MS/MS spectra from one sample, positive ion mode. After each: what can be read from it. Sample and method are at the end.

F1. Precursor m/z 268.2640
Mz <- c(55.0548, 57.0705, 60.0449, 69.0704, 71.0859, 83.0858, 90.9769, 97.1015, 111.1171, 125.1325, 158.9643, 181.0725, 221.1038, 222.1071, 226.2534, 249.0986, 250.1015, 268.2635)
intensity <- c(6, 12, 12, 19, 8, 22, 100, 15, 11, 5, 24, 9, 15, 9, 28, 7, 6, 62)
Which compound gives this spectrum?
Mass differences fit C2H2O to 226.2534. Best ion formula, uncertain: C17H34NO+. Observed at 461 s.

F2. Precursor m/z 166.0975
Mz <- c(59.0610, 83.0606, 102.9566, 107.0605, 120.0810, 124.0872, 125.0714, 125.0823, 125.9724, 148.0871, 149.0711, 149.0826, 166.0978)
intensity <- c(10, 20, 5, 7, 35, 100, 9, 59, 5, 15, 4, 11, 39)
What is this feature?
Mass differences fit H2O to 148.0871, C2H2O to 124.0872. Ion C8H12N3O+, likely [M+H]+ of C8H11N3O; structure open. Estimated probability 0.86. Observed at 461 s.
Candidates for C8H11N3O [M+H]+, with the chance of each: 9% N-(2,5-dimethylpyrimidin-4-yl)acetamide, CC(=O)Nc1nc(C)ncc1C (in silico); 4% CC(=O)Nc1cnc(C)nc1C (in silico); 4% CC(=O)Nc1nc(C)cnc1C (in silico); 83% something else

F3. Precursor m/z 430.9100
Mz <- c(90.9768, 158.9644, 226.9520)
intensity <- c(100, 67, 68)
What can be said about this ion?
Reads as inorganic or metal-containing ion. Estimated probability 0.80. Observed at 462 s.

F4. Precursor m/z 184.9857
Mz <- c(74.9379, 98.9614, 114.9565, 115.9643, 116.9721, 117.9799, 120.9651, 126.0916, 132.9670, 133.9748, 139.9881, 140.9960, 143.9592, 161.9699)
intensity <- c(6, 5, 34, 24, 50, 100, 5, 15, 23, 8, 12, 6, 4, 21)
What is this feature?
Reads as inorganic or metal-containing ion. Estimated probability 0.80. Observed at 462 s.

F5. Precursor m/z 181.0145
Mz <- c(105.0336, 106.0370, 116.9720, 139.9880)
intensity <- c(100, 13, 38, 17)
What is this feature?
Reads as inorganic or metal-containing ion. Estimated probability 0.80. Observed at 462 s.

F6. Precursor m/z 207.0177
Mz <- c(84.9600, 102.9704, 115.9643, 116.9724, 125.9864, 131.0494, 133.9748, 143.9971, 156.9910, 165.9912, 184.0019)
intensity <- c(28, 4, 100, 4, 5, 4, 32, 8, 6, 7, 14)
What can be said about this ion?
Reads as inorganic or metal-containing ion. Estimated probability 0.80. Observed at 463 s.

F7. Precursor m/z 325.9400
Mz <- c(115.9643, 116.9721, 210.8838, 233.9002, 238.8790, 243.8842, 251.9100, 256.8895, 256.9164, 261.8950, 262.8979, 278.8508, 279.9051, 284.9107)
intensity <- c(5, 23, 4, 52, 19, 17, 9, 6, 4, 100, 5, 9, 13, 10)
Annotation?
Reads as inorganic or metal-containing ion. Estimated probability 0.80. Observed at 463 s.

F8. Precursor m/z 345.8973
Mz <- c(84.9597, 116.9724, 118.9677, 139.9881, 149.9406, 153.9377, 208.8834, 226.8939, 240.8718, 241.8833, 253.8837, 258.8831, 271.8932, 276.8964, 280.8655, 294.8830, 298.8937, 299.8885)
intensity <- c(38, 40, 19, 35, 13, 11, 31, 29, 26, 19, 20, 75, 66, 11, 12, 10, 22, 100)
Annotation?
Reads as inorganic or metal-containing ion. Estimated probability 0.80. Observed at 463 s.

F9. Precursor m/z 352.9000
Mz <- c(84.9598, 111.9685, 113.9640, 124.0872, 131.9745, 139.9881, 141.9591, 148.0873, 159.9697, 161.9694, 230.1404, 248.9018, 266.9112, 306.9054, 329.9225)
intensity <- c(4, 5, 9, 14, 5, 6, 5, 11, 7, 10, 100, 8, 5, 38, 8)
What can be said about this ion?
Reads as inorganic or metal-containing ion. Estimated probability 0.80. Observed at 463 s.

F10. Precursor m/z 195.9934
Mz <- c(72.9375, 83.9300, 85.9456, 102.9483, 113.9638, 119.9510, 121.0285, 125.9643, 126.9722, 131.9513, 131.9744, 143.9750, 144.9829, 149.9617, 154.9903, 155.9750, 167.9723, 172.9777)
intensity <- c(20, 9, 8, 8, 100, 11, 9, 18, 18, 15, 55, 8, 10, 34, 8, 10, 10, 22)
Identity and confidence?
Reads as inorganic or metal-containing ion. Estimated probability 0.80. Observed at 464 s.

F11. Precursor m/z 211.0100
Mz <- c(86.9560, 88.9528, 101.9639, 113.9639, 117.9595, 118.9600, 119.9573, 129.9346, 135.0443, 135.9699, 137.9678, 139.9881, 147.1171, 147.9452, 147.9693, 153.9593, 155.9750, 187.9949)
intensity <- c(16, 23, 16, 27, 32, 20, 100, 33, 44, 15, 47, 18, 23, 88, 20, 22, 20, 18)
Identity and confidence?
Reads as inorganic or metal-containing ion. Estimated probability 0.80. Observed at 464 s.

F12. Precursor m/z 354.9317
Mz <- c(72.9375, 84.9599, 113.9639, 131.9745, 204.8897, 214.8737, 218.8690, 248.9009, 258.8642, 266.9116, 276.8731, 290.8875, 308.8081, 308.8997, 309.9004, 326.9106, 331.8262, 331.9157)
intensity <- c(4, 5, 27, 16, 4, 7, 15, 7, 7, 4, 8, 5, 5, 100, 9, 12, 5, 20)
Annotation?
Reads as inorganic or metal-containing ion. Estimated probability 0.80. Observed at 464 s.

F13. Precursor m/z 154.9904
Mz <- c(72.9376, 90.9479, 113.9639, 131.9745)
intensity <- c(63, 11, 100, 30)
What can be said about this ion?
Reads as inorganic or metal-containing ion. Estimated probability 0.80. Observed at 464 s.

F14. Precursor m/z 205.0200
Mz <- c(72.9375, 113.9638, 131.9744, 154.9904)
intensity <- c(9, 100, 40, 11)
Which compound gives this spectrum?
Reads as inorganic or metal-containing ion. Estimated probability 0.80. Observed at 465 s.

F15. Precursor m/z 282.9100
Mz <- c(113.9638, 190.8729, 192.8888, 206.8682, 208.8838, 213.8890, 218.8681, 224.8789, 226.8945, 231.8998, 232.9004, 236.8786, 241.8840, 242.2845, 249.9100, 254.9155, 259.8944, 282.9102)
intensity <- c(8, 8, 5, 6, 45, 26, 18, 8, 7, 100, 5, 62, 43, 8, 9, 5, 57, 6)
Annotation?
Reads as inorganic or metal-containing ion. Estimated probability 0.80. Observed at 465 s.

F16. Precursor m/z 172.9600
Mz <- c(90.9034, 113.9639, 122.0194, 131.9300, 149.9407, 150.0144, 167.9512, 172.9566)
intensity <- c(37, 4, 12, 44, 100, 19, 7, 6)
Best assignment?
Reads as inorganic or metal-containing ion. Estimated probability 0.80. Observed at 465 s.

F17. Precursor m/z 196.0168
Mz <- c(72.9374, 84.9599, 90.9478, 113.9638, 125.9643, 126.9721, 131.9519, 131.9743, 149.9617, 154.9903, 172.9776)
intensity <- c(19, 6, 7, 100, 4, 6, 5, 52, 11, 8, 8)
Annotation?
Reads as inorganic or metal-containing ion. Estimated probability 0.80. Observed at 465 s.

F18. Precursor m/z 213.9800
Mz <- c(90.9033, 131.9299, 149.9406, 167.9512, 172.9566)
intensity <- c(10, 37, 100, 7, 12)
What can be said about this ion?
Reads as inorganic or metal-containing ion. Estimated probability 0.80. Observed at 466 s.

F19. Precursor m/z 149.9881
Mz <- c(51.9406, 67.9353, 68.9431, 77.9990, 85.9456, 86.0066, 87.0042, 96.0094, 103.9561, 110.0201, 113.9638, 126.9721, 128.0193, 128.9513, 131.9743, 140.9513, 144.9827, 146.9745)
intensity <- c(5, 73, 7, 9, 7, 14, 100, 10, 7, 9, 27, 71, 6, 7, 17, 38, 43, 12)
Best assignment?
Reads as inorganic or metal-containing ion. Estimated probability 0.80. Observed at 466 s.

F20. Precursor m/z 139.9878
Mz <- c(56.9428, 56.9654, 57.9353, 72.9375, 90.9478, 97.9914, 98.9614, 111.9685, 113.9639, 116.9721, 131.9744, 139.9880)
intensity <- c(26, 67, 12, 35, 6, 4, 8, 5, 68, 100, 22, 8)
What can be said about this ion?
Reads as inorganic or metal-containing ion. Estimated probability 0.80. Observed at 466 s.

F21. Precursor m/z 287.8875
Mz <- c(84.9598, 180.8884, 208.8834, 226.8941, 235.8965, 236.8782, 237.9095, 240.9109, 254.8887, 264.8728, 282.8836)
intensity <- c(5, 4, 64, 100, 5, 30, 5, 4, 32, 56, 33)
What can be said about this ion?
Reads as inorganic or metal-containing ion. Estimated probability 0.80. Observed at 467 s.

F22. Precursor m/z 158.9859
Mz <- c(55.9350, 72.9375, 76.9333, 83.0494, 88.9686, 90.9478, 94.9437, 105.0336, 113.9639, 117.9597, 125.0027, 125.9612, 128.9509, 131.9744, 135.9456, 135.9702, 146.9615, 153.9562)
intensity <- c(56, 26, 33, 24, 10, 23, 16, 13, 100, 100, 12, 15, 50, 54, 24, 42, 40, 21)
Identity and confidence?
Reads as inorganic or metal-containing ion. Estimated probability 0.80. Observed at 467 s.

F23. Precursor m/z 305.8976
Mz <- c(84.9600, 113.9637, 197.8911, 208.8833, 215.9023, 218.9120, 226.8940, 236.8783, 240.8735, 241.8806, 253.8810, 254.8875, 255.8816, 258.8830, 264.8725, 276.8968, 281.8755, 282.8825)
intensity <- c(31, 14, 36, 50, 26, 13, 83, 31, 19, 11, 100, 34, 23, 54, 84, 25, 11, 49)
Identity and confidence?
Reads as inorganic or metal-containing ion. Estimated probability 0.80. Observed at 467 s.

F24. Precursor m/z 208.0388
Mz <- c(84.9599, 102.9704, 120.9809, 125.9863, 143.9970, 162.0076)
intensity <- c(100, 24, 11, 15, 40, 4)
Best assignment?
Probably not a sample metabolite as such: calcium adduct ion, CaC7H10N3O2+. Estimated probability 0.80. Observed at 468 s.

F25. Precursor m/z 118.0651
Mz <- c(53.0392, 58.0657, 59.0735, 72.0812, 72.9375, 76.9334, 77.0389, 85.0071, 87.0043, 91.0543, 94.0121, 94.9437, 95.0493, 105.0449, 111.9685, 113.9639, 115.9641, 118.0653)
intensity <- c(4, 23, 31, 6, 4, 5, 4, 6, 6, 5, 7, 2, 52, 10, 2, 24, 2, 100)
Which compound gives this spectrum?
Best ion formula, uncertain: C8H8N+. Observed at 469 s.

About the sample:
Organism or sample type: Homo sapiens
MS platform: Q Exactive
Study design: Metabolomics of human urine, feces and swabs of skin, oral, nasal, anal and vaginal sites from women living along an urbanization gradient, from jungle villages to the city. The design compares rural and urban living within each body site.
Clinical group: healthy
Material: urine
Extract: methanol
Method: C18 positive ESI, Q Exactive
Data set: Amerindians UrbanizationGradient
